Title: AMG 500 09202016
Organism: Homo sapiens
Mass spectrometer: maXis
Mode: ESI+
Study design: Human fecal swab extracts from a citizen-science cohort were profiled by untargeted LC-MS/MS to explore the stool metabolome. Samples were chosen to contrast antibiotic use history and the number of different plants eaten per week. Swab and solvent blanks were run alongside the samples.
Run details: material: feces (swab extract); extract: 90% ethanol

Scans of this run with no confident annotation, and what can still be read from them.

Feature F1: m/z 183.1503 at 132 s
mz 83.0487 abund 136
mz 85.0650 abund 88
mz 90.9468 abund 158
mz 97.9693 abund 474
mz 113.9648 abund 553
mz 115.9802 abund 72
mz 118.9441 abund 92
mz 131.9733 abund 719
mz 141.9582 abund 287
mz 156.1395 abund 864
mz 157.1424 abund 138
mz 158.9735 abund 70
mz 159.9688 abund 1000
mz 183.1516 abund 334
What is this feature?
C10H19N2O+; most likely C10H18N2O as [M+H]+. No structure assigned. Some main peaks are unassigned, so the spectrum may be mixed.

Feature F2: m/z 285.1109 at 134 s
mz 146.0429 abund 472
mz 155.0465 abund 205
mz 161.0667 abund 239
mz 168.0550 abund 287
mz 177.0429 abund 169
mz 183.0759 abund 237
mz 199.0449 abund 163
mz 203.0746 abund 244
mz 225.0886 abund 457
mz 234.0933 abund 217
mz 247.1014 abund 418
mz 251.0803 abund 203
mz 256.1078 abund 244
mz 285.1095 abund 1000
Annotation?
Ion formula probably C15H18NaO4+. A better scan would help confirm this. Some main peaks are unassigned, so the spectrum may be mixed.

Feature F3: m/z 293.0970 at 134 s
mz 103.0386 abund 719 <C4H7O3+>
mz 116.9618 abund 359
mz 132.9587 abund 203
mz 134.9771 abund 252
mz 140.0299 abund 780 <C7H8OS+•>
mz 154.0280 abund 1000
mz 167.0347 abund 268
mz 179.0025 abund 452
mz 189.0493 abund 894 <C10H9N2S+>
mz 205.0148 abund 565
mz 211.0630 abund 903 <C13H9NO2+•>
mz 233.0751 abund 478 <C12H13N2OS+ (C2H4O2 lost)>
mz 249.0455 abund 446 <C12H11NO3S+•>
mz 255.0910 abund 233
Identity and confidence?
Ion formula C14H17N2O3S+; adduct and structure open. A better scan would help confirm this. Confidence 0.96.

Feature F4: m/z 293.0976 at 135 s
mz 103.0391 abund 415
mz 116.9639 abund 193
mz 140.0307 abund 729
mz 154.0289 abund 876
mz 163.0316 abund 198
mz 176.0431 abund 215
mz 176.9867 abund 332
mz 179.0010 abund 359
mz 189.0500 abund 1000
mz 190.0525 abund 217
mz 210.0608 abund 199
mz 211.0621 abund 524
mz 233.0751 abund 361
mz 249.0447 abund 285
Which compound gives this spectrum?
Mass differences fit C2H4O2 to 233.0751. Low-mass fragments fit 103.0391 C4H7O3+. No formula scored well. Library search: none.

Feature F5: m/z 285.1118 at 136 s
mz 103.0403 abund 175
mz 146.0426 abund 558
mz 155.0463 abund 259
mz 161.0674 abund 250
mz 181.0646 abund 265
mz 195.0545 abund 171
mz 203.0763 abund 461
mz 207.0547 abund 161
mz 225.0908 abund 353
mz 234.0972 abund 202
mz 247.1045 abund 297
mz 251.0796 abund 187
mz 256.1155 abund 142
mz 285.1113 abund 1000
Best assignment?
Ion formula probably C15H18NaO4+. A better scan would help confirm this. Some main peaks are unassigned, so the spectrum may be mixed.

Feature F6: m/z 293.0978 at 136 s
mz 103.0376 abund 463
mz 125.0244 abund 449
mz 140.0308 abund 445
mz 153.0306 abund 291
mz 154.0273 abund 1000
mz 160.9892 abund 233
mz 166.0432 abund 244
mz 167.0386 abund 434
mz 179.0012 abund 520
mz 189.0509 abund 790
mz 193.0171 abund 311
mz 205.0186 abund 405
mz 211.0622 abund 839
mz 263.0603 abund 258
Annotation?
Ion formula C14H17N2O3S+; adduct and structure open. A better scan would help confirm this.

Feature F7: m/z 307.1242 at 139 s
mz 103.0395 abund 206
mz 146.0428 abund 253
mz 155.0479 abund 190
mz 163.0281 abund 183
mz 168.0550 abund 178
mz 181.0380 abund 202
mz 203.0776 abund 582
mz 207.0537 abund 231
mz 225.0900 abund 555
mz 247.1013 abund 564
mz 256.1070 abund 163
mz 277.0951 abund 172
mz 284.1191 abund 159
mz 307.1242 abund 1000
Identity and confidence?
Low-mass fragments fit 103.0395 C4H7O3+. No formula scored well. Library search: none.

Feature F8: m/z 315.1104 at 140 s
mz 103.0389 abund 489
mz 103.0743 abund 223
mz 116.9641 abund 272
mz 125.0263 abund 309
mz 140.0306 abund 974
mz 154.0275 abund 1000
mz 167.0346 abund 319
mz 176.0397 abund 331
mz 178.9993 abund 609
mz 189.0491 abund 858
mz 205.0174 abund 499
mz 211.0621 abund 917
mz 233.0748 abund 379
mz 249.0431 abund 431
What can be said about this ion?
Low-mass fragments fit 103.0389 C4H7O3+. No formula scored well. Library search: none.

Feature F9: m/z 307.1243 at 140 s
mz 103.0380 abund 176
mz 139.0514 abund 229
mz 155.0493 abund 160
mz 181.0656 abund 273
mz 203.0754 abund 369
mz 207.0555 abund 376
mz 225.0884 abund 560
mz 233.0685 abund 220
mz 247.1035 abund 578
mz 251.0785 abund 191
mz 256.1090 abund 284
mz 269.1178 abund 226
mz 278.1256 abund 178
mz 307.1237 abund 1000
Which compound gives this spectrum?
Mass differences fit C2H4O2 to 247.1035. No formula scored well. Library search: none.

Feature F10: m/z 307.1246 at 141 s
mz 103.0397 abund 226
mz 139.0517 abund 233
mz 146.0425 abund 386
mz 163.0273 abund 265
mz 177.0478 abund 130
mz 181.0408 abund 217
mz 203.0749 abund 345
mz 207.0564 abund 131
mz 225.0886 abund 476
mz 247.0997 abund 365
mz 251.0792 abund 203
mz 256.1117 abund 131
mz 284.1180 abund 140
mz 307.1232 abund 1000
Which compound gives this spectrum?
Low-mass fragments fit 103.0397 C4H7O3+. No formula scored well. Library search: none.

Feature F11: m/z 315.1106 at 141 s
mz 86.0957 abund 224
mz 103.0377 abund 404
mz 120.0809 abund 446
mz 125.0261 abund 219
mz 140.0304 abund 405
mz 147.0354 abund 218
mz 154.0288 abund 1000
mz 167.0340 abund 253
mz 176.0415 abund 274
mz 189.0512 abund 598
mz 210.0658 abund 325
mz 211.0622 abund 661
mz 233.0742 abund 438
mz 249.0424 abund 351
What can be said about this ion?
Low-mass fragments fit 120.0809 C8H10N+, 86.0957 C5H12N+. No formula scored well. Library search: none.

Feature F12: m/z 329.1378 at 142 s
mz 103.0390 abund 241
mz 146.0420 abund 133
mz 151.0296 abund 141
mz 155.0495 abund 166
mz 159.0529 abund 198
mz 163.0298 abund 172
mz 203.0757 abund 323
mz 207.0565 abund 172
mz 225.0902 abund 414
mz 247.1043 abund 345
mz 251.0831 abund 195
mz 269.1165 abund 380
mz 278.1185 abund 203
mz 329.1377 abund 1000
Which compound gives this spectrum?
Mass differences fit C2H4O2 to 269.1165. Low-mass fragments fit 103.0390 C4H7O3+. No formula scored well. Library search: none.

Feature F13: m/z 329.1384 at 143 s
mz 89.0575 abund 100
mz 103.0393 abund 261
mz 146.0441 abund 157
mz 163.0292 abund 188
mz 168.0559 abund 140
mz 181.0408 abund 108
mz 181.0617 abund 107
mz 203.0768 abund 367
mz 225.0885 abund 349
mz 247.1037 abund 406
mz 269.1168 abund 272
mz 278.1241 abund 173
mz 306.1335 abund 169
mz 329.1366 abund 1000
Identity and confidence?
Mass differences fit C2H4O2 to 269.1168. Low-mass fragments fit 168.0559 C10H6N3+, 103.0393 C4H7O3+. No formula scored well. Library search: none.

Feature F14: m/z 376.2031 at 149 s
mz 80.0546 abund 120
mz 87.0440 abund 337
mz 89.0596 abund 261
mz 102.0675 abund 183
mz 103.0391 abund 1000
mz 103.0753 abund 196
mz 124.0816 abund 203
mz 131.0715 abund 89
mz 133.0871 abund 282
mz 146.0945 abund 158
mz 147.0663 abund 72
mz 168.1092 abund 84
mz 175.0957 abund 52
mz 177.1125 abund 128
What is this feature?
Reads as magnesium adduct ion (MgC13H33N2O7Na+). Confidence 0.59.

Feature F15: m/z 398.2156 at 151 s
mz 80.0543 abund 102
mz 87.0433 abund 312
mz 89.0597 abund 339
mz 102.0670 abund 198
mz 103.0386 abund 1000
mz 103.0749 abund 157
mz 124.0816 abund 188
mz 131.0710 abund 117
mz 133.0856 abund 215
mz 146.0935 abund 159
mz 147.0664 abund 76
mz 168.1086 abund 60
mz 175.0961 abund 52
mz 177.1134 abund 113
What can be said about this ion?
Reads as magnesium adduct ion (MgC16H37NO6Cl+). Confidence 0.57.

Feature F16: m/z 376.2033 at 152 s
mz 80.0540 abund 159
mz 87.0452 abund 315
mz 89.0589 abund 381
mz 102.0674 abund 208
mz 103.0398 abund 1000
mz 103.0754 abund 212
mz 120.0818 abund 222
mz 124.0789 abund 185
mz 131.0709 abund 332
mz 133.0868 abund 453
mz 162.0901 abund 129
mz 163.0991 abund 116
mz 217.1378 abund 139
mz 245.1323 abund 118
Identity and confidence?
Low-mass fragments fit 133.0868 C6H13O3+, 120.0818 C8H10N+, 103.0398 C4H7O3+, 87.0452 C4H7O2+. No formula scored well. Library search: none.

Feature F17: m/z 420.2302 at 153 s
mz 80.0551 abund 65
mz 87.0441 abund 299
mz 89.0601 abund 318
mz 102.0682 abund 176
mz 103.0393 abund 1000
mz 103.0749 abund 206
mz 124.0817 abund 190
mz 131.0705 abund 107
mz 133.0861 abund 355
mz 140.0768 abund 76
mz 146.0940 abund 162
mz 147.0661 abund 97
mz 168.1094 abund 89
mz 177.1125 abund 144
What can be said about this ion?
Low-mass fragments fit 103.0393 C4H7O3+, 89.0601 C4H9O2+, 87.0441 C4H7O2+. No formula scored well. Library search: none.

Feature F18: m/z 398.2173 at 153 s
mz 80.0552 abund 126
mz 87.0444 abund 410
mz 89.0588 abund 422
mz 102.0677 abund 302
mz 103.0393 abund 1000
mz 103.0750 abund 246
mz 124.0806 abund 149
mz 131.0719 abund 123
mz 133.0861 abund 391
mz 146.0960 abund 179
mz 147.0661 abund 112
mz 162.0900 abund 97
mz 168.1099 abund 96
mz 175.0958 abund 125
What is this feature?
Reads as magnesium adduct ion (MgC16H37NO6Cl+). Confidence 0.57.

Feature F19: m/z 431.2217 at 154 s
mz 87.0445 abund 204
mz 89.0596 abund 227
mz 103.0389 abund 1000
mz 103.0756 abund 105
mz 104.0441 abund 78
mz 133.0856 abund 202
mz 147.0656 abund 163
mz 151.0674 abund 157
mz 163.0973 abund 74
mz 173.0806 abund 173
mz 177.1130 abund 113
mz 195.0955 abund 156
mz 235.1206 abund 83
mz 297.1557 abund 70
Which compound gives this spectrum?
Low-mass fragments fit 103.0389 C4H7O3+, 89.0596 C4H9O2+, 87.0445 C4H7O2+. No formula scored well. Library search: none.

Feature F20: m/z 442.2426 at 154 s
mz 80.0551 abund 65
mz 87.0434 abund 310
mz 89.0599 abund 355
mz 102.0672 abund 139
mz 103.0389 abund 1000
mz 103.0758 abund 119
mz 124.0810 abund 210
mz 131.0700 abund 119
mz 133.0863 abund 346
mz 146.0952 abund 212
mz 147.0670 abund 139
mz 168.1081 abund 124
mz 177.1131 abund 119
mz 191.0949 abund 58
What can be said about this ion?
Low-mass fragments fit 103.0389 C4H7O3+, 89.0599 C4H9O2+, 87.0434 C4H7O2+. No formula scored well. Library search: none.

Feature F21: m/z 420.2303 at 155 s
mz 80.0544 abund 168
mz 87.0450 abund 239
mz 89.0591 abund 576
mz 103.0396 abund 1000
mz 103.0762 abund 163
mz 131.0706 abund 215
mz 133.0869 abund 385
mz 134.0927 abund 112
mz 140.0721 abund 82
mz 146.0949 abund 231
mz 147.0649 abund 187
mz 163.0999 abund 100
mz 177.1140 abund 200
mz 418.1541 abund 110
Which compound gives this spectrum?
Low-mass fragments fit 140.0721 C7H10NO2+, 133.0869 C6H13O3+, 103.0762 C5H11O2+, 103.0396 C4H7O3+, 89.0591 C4H9O2+, 87.0450 C4H7O2+. No formula scored well. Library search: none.

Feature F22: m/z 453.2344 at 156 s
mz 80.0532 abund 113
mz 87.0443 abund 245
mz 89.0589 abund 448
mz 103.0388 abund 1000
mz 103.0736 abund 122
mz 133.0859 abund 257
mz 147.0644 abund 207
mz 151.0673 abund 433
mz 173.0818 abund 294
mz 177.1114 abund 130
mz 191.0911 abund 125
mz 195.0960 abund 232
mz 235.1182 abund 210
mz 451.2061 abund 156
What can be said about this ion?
Low-mass fragments fit 103.0388 C4H7O3+, 87.0443 C4H7O2+. No formula scored well. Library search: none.

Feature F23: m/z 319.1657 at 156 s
mz 120.0811 abund 401 <C8H10N+>
mz 122.0602 abund 223 <C7H8NO+>
mz 148.0761 abund 739 <C9H10NO+>
mz 149.0819 abund 206
mz 166.0874 abund 1000 <C9H12NO2+>
mz 167.0901 abund 182
mz 176.0705 abund 345 <C10H10NO2+>
mz 183.0921 abund 157 <C12H11N2+>
mz 194.0837 abund 418
mz 228.1029 abund 161 <C14H14NO2+ (C3H9NO2 lost)>
mz 273.1606 abund 197 <C16H21N2O2+ (CH2O2 lost)>
mz 274.1430 abund 153 <C16H20NO3+ (CH3NO lost)>
mz 275.1474 abund 168
mz 291.1735 abund 219
Annotation?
C17H23N2O4+; most likely C17H22N2O4 as [M+H]+. No structure assigned. Confidence 0.84.

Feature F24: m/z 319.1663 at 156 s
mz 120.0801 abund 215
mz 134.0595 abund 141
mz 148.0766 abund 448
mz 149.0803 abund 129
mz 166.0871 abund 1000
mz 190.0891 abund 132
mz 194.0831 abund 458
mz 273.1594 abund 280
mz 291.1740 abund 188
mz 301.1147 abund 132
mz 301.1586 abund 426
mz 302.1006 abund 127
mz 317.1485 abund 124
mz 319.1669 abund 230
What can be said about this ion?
Ion formula C17H23N2O4+; adduct and structure open. A better scan would help confirm this.

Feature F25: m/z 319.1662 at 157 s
mz 148.0757 abund 673 <C9H10NO+>
mz 166.0870 abund 1000 <C9H12NO2+>
mz 188.1107 abund 259
mz 190.0844 abund 169
mz 194.0829 abund 597 <C10H12NO3+>
mz 256.1042 abund 168
mz 266.1159 abund 142
mz 273.1620 abund 418 <C16H21N2O2+ (CH2O2 lost)>
mz 274.1629 abund 161
mz 291.1739 abund 158
mz 301.1238 abund 151
mz 301.1522 abund 290
mz 302.1414 abund 199 <C17H20NO4+ (NH3 lost)>
mz 319.1651 abund 253
Identity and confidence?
C17H23N2O4+; most likely C17H22N2O4 as [M+H]+. No structure assigned. Confidence 0.82.

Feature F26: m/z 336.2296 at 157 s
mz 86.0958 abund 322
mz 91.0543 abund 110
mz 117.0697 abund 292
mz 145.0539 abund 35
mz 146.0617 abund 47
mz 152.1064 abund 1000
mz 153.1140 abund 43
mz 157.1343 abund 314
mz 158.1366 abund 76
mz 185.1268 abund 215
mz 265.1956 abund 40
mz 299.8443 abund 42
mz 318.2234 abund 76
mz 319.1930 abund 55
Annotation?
Low-mass fragments fit 157.1343 C8H17N2O+, 117.0697 C9H9+, 91.0543 C7H7+, 86.0958 C5H12N+. No formula scored well. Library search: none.

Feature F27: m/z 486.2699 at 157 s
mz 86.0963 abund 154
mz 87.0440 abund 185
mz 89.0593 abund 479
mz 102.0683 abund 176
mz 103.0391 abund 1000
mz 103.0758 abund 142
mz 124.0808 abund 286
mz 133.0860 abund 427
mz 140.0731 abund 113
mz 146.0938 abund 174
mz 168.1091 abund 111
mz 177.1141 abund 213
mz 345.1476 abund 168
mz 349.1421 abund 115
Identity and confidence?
Low-mass fragments fit 103.0391 C4H7O3+, 89.0593 C4H9O2+, 87.0440 C4H7O2+, 86.0963 C5H12N+. No formula scored well. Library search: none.

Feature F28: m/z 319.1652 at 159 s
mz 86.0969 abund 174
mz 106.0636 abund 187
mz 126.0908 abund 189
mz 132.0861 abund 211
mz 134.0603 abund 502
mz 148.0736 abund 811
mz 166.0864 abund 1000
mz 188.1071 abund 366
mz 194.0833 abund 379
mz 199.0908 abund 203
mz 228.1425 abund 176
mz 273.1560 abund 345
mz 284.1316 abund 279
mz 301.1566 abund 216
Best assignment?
Ion formula probably C17H23N2O4+.

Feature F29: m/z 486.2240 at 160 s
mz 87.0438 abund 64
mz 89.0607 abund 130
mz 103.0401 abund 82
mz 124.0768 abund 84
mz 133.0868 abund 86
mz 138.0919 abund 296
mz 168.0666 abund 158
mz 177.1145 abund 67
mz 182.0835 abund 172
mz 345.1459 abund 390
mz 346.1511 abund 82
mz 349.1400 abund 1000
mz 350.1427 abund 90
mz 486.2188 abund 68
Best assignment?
Low-mass fragments fit 168.0666 C8H10NO3+, 133.0868 C6H13O3+, 124.0768 C7H10NO+, 103.0401 C4H7O3+, 89.0607 C4H9O2+, 87.0438 C4H7O2+. No formula scored well. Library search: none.
